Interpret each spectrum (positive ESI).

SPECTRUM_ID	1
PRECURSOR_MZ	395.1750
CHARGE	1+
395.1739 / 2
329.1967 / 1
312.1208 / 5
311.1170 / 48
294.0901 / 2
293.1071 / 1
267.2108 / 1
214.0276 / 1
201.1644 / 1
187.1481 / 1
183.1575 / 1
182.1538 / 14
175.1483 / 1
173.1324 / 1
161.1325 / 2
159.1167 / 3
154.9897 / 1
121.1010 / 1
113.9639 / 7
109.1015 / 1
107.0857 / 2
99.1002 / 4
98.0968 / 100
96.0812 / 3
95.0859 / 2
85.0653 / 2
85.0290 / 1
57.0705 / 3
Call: Small ions: 98.0968 C6H12N+. Eluted at 3.2 min.

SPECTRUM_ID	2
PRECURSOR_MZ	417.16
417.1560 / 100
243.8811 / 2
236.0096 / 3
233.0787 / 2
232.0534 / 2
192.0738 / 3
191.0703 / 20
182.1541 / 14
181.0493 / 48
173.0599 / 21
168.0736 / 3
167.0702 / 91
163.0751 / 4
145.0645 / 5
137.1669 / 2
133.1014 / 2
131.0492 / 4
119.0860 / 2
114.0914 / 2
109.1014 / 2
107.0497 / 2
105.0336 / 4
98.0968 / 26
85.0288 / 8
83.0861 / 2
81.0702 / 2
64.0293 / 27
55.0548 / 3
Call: Small ions: 98.0968 C6H12N+, 85.0288 C4H5O2+. Eluted at 3.2 min.

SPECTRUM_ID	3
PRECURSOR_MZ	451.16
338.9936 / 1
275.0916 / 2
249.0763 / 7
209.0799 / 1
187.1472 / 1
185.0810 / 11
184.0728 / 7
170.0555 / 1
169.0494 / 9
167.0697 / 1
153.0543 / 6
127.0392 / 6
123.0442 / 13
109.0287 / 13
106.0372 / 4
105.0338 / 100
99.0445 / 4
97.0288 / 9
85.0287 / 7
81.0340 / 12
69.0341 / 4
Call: Small ions: 127.0392 C6H7O3+, 123.0442 C7H7O2+, 109.0287 C6H5O2+, 97.0288 C5H5O2+, 85.0287 C4H5O2+, 81.0340 C5H5O+. Eluted at 3.2 min.

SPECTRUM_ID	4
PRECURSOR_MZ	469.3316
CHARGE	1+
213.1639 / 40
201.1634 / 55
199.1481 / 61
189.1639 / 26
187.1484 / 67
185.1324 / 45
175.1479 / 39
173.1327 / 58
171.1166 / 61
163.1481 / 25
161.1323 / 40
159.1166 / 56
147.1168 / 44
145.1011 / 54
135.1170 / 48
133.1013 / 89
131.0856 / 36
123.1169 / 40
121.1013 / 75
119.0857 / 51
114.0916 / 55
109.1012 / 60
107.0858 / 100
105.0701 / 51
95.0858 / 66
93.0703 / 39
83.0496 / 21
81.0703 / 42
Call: Small ions: 173.1327 C13H17+, 171.1166 C13H15+, 163.1481 C12H19+, 161.1323 C12H17+, 159.1166 C12H15+, 147.1168 C11H15+, 145.1011 C11H13+, 135.1170 C10H15+, 133.1013 C10H13+, 131.0856 C10H11+, 123.1169 C9H15+, 119.0857 C9H11+, 114.0916 C6H12NO+, 109.1012 C8H13+, 107.0858 C8H11+, 105.0701 C8H9+, 95.0858 C7H11+, 93.0703 C7H9+, 83.0496 C5H7O+, 81.0703 C6H9+. Eluted at 3.3 min.

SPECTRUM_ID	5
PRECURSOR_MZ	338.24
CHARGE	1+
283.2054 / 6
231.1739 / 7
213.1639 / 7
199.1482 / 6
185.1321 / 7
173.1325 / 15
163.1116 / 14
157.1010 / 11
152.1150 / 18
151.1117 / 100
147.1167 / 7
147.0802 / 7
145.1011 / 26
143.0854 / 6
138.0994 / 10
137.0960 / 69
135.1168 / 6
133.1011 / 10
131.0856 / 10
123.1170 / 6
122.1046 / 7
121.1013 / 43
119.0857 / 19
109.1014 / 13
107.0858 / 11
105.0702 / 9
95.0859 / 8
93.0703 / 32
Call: Small ions: 137.0960 C9H13O+, 135.1168 C10H15+, 133.1011 C10H13+, 131.0856 C10H11+, 123.1170 C9H15+, 119.0857 C9H11+, 109.1014 C8H13+, 107.0858 C8H11+, 105.0702 C8H9+, 95.0859 C7H11+, 93.0703 C7H9+. Eluted at 3.3 min.

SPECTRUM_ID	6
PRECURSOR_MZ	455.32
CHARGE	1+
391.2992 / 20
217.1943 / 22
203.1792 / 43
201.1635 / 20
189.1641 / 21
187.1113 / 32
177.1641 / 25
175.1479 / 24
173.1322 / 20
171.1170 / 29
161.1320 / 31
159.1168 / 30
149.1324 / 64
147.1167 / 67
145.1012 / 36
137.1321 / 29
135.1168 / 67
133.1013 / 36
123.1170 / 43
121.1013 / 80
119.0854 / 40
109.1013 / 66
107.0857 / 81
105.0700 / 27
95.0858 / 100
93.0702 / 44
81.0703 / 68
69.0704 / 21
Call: Small ions: 171.1170 C13H15+, 159.1168 C12H15+, 149.1324 C11H17+, 147.1167 C11H15+, 145.1012 C11H13+, 135.1168 C10H15+, 133.1013 C10H13+, 123.1170 C9H15+, 119.0854 C9H11+, 109.1013 C8H13+, 107.0857 C8H11+, 105.0700 C8H9+, 95.0858 C7H11+, 93.0702 C7H9+, 81.0703 C6H9+, 69.0704 C5H9+. Eluted at 3.3 min.

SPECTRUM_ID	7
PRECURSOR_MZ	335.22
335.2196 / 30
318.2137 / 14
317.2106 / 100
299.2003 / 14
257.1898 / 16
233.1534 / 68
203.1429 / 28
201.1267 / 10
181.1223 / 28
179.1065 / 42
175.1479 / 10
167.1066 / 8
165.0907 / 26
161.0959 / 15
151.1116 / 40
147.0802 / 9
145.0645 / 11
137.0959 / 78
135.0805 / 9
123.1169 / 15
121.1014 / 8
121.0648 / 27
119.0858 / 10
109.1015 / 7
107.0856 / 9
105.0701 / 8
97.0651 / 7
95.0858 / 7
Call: Small ions: 161.0959 C11H13O+, 151.1116 C10H15O+, 147.0802 C10H11O+, 145.0645 C10H9O+, 137.0959 C9H13O+, 135.0805 C9H11O+, 123.1169 C9H15+, 121.0648 C8H9O+, 119.0858 C9H11+, 109.1015 C8H13+, 107.0856 C8H11+, 105.0701 C8H9+, 97.0651 C6H9O+, 95.0858 C7H11+. Eluted at 3.3 min.

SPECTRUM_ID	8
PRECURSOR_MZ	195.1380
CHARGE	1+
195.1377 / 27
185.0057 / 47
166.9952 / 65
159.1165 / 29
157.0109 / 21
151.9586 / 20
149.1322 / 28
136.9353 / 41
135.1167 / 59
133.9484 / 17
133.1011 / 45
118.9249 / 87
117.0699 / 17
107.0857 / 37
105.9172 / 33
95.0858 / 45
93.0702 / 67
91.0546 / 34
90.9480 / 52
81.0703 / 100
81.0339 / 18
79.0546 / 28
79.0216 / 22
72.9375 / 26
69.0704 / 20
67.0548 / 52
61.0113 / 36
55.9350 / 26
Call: Small ions: 135.1167 C10H15+, 133.1011 C10H13+, 107.0857 C8H11+, 95.0858 C7H11+, 93.0702 C7H9+, 91.0546 C7H7+, 81.0703 C6H9+, 81.0339 C5H5O+, 79.0546 C6H7+, 69.0704 C5H9+, 67.0548 C5H7+. Often a marker: 91.0546 (benzyl or tropylium); isomers are possible. Eluted at 3.3 min.

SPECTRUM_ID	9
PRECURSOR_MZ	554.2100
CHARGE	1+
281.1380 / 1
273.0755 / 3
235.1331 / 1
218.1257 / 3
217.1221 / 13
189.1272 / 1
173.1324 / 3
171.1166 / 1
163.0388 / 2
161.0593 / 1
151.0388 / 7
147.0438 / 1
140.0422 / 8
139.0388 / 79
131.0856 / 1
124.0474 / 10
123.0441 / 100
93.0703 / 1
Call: Ion formula probably C30H33O10+. The selected precursor is its M+1 isotope peak. (p = 0.77). Eluted at 3.3 min.

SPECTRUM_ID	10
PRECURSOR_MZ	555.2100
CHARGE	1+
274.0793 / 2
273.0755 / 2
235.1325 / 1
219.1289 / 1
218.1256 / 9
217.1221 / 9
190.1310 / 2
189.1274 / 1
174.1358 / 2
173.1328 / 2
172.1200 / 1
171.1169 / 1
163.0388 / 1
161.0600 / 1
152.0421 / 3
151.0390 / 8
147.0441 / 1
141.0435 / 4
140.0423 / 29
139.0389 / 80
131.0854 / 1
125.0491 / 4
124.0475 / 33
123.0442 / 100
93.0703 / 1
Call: Small ions: 139.0389 C7H7O3+, 123.0442 C7H7O2+. Eluted at 3.3 min.

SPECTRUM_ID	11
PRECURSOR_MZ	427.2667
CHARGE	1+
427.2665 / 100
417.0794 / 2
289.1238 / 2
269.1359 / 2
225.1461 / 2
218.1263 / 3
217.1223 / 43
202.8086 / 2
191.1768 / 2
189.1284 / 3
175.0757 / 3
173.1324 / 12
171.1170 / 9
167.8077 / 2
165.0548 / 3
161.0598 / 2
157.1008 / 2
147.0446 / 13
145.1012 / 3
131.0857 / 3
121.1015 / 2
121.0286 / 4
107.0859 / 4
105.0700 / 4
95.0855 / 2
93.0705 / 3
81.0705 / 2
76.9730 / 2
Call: Small ions: 173.1324 C13H17+, 171.1170 C13H15+, 145.1012 C11H13+, 131.0857 C10H11+, 107.0859 C8H11+, 105.0700 C8H9+, 93.0705 C7H9+. Eluted at 3.4 min.

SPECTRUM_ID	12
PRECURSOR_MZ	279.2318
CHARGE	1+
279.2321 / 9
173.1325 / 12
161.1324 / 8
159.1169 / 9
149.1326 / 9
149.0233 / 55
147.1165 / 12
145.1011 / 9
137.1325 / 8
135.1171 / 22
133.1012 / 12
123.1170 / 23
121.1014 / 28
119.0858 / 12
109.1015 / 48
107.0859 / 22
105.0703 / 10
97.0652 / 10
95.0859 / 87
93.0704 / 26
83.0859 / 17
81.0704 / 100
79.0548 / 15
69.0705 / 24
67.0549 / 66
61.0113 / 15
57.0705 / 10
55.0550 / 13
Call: Small ions: 161.1324 C12H17+, 149.1326 C11H17+, 137.1325 C10H17+, 135.1171 C10H15+, 133.1012 C10H13+, 123.1170 C9H15+, 119.0858 C9H11+, 109.1015 C8H13+, 107.0859 C8H11+, 105.0703 C8H9+, 97.0652 C6H9O+, 95.0859 C7H11+, 93.0704 C7H9+, 83.0859 C6H11+, 81.0704 C6H9+, 79.0548 C6H7+, 69.0705 C5H9+, 67.0549 C5H7+. Eluted at 3.4 min.

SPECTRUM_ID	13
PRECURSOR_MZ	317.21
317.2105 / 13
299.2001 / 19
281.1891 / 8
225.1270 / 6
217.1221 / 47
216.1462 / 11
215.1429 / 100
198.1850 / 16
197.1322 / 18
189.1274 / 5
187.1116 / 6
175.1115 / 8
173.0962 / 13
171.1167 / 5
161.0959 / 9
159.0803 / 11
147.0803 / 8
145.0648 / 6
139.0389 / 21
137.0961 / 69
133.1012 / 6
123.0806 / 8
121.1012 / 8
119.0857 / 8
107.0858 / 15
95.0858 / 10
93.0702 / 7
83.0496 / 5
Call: Small ions: 171.1167 C13H15+, 161.0959 C11H13O+, 159.0803 C11H11O+, 147.0803 C10H11O+, 139.0389 C7H7O3+, 137.0961 C9H13O+, 133.1012 C10H13+, 123.0806 C8H11O+, 119.0857 C9H11+, 107.0858 C8H11+, 95.0858 C7H11+, 93.0702 C7H9+, 83.0496 C5H7O+. Eluted at 3.4 min.

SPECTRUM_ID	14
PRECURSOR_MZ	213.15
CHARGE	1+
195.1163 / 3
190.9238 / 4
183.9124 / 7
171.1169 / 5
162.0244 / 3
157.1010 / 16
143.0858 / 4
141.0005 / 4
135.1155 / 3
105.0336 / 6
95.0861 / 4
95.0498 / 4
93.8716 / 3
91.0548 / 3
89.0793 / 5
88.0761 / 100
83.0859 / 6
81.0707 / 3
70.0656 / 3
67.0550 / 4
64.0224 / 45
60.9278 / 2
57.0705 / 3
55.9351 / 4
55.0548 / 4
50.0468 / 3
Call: Small ions: 157.1010 C12H13+, 83.0859 C6H11+. Eluted at 3.4 min.

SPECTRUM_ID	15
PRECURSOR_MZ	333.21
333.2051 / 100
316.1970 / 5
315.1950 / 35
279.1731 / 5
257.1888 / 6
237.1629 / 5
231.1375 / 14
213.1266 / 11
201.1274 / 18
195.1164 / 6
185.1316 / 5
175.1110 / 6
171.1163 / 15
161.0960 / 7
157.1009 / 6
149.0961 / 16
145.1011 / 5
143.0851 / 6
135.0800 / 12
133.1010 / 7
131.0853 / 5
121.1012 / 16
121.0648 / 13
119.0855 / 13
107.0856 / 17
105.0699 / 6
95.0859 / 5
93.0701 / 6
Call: Small ions: 157.1009 C12H13+, 145.1011 C11H13+, 133.1010 C10H13+, 131.0853 C10H11+, 121.0648 C8H9O+, 119.0855 C9H11+, 107.0856 C8H11+, 105.0699 C8H9+, 95.0859 C7H11+, 93.0701 C7H9+. Eluted at 3.4 min.

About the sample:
Organism: Euphorbiaceae
Instrument: Q-Exactive Plus
Preparation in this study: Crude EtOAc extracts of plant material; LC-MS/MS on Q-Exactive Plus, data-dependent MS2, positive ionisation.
This injection: extract: ethyl acetate; setting: New Caledonia; material: plant crude extract; method: Q-Exactive Plus, ddMS2, positive mode
Dataset: New Caledonian Euphorbiaceae part2
